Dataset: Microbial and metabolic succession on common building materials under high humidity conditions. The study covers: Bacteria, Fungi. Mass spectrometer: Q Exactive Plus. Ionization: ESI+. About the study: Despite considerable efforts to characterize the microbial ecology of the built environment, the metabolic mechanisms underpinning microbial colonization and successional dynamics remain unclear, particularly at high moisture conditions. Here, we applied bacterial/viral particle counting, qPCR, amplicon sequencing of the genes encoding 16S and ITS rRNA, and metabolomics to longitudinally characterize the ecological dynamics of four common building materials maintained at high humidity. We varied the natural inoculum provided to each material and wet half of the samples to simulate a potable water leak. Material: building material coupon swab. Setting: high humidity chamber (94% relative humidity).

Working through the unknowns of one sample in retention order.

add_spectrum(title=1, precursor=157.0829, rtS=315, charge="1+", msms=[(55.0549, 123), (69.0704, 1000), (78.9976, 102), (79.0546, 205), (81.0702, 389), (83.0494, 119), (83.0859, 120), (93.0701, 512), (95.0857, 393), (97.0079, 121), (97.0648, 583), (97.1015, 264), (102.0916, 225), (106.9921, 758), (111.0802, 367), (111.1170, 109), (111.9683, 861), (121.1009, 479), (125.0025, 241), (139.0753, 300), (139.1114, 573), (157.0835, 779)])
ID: Composition C6H14NaO3+; not identified further. This ion alone may not settle the call. Much of the strong signal is not assigned to this ion.

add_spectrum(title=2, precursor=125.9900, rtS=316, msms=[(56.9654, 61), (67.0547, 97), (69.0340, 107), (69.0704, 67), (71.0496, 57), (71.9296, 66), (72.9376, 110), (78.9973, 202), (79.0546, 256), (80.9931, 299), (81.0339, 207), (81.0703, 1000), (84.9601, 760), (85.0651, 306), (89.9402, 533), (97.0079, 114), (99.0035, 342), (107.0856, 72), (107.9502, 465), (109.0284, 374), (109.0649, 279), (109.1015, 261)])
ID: Unknown.

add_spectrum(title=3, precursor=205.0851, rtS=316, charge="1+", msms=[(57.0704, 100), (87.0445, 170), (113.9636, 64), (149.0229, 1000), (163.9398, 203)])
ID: Tentatively Monobutyl phthalate, CCCCOC(=O)c1ccccc1C(=O)O (C12H14O4, [M+H-H2O]+).
Candidates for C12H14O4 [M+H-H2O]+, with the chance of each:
  Monobutyl phthalate, CCCCOC(=O)c1ccccc1C(=O)O: 0.65
  not listed: 0.35
Peaks:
  149.0229: C8H5O3+
  87.0445: C4H7O2+
  57.0704: C4H9+

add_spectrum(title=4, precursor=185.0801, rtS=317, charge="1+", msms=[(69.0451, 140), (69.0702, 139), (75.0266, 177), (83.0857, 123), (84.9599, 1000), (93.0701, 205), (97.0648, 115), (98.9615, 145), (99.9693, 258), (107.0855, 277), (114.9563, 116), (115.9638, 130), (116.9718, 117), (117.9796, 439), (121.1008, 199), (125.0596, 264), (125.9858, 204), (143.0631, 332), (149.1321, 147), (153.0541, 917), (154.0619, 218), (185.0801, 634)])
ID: C9H13O4+; most likely C9H12O4 as [M+H]+. No structure assigned.

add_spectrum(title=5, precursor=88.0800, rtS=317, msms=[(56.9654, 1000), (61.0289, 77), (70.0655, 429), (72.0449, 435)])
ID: Not annotated.

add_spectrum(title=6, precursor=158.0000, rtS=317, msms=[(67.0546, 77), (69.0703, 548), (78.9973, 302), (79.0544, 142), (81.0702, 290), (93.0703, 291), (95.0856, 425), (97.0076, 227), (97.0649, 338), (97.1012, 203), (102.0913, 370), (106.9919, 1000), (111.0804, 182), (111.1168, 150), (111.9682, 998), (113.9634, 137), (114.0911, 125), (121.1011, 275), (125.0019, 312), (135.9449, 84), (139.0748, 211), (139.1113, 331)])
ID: Unassigned.

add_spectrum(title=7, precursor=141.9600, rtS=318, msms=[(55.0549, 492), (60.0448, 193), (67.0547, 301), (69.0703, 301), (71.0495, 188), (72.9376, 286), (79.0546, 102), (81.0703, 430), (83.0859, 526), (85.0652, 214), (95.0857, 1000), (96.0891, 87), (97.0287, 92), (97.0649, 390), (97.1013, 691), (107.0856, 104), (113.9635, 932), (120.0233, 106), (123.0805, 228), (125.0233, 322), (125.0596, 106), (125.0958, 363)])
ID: Unknown.

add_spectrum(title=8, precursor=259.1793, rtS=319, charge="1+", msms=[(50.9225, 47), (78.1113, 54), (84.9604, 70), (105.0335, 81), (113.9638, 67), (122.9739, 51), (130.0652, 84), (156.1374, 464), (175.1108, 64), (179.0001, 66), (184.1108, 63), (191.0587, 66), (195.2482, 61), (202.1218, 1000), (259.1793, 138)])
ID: Tentative composition C16H23N2O+.
Peaks:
  259.1793: C16H23N2O+ precursor
  202.1218: C13H16NO+
  184.1108: C13H14N+
  175.1108: C12H15O+
  156.1374: C9H18NO+
  130.0652: C9H8N+
  105.0335: C7H5O+

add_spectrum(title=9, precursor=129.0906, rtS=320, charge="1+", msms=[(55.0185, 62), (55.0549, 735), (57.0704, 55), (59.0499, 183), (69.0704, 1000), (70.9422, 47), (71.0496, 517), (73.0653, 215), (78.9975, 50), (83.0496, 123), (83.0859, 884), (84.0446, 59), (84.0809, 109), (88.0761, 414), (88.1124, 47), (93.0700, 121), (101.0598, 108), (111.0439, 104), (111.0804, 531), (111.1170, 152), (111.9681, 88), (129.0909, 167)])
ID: Mass differences fit H2O to 111.0804, CH2O2 to 83.0859, C2H6O to 83.0496, C2H4O2 to 69.0704. Fragments with one fitting formula: 111.0804 C7H11O+, 101.0598 C5H9O2+, 88.0761 C4H10NO+, 84.0809 C5H10N+, 84.0446 C4H6NO+, 83.0859 C6H11+, 83.0496 C5H7O+, 73.0653 C4H9O+, 71.0496 C4H7O+, 69.0704 C5H9+, 59.0499 C3H7O+, 57.0704 C4H9+, 55.0549 C4H7+, 55.0185 C3H3O+.

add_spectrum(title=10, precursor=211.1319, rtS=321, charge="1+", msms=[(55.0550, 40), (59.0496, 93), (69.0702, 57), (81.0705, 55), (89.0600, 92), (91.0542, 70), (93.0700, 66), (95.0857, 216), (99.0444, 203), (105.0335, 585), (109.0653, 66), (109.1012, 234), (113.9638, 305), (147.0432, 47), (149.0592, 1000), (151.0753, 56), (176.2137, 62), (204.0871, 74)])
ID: C12H19O3+; most likely C12H18O3 as [M+H]+. No structure assigned.
Peaks:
  151.0753: C9H11O2+
  149.0592: C9H9O2+
  109.1012: C8H13+
  109.0653: C7H9O+
  105.0335: C7H5O+
  99.0444: C5H7O2+
  95.0857: C7H11+
  93.0700: C7H9+
  91.0542: C7H7+
  81.0705: C6H9+
  69.0702: C5H9+
  59.0496: C3H7O+
  55.0550: C4H7+

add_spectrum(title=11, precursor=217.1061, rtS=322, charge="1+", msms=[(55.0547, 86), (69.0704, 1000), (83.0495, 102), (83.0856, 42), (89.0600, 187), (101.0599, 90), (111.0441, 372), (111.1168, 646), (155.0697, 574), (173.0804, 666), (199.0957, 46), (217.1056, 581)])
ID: C10H17O5+; most likely C10H16O5 as [M+H]+. No structure assigned.
Candidates, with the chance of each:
  Lactone G (AA-DEG), O=C1CCCCC(=O)OCCOCCO1 as [M+H]+: 0.30
  bis(2-hydroxyethyl) hexanedioate, O=C(CCCCC(=O)OCCO)OCCO as [M+H-H2O]+: 0.10
  6-[2-(2-hydroxyethoxy)ethoxy]-6-oxohexanoic acid, O=C(O)CCCCC(=O)OCCOCCO as [M+H-H2O]+: 0.03
  not listed: 0.57
Peaks:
  217.1056: C10H17O5+ precursor
  199.0957: C10H15O4+
  173.0804: C8H13O4+
  155.0697: C8H11O3+
  111.1168: C8H15+
  111.0441: C6H7O2+
  101.0599: C5H9O2+
  89.0600: C4H9O2+
  83.0856: C6H11+
  83.0495: C5H7O+
  69.0704: C5H9+
  55.0547: C4H7+

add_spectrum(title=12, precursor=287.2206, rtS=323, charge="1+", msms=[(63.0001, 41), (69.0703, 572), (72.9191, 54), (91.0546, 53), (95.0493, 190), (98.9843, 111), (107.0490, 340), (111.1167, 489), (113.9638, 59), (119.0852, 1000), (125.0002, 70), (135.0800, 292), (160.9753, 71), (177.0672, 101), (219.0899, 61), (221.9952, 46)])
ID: Likely 2,2,4-Trimethyl-1,3-pentadienol diisobutyrate, CC(C)C(=O)OCC(C)(C)C(OC(=O)C(C)C)C(C)C (C16H30O4, [M+H]+).
Candidates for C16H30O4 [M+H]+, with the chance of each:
  2,2,4-Trimethyl-1,3-pentadienol diisobutyrate, CC(C)C(=O)OCC(C)(C)C(OC(=O)C(C)C)C(C)C: 0.80
  not listed: 0.20
Peaks:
  135.0800: C9H11O+
  119.0852: C9H11+
  111.1167: C8H15+
  107.0490: C7H7O+
  95.0493: C6H7O+
  91.0546: C7H7+
  69.0703: C5H9+

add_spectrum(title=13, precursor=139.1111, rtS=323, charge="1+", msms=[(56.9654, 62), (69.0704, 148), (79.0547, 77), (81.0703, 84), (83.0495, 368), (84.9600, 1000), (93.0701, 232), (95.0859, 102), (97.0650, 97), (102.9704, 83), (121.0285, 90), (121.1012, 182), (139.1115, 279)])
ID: Composition C9H15O+; not identified further.
Candidates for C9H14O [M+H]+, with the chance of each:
  Trans,cis-2,6-Nonadienal, CCC=CCCC=CC=O: 0.14
  7-methyloct-6-en-1-yn-3-ol, C#CC(O)CCC=C(C)C: 0.05
  CC(C)C1C=CC(=O)CC1: 0.05
  not listed: 0.76
Peaks:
  139.1115: C9H15O+ precursor
  121.1012: C9H13+
  97.0650: C6H9O+
  95.0859: C7H11+
  93.0701: C7H9+
  83.0495: C5H7O+
  81.0703: C6H9+
  79.0547: C6H7+
  69.0704: C5H9+

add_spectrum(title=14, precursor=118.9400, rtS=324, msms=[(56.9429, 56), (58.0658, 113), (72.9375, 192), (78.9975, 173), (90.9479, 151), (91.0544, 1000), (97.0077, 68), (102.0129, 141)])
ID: No annotation.

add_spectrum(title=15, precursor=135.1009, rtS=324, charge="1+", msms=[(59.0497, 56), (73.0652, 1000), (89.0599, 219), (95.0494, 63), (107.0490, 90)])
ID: Likely 2-(2-Ethoxyethoxy)ethanol, CCOCCOCCO (C6H14O3, [M+H]+). Likely class: Organooxygen compounds.
Candidates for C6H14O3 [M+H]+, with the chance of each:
  2-(2-Ethoxyethoxy)ethanol, CCOCCOCCO: 0.80
  not listed: 0.20
Peaks:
  89.0599: C4H9O2+
  73.0652: C4H9O+ (*CCOCC)
  59.0497: C3H7O+
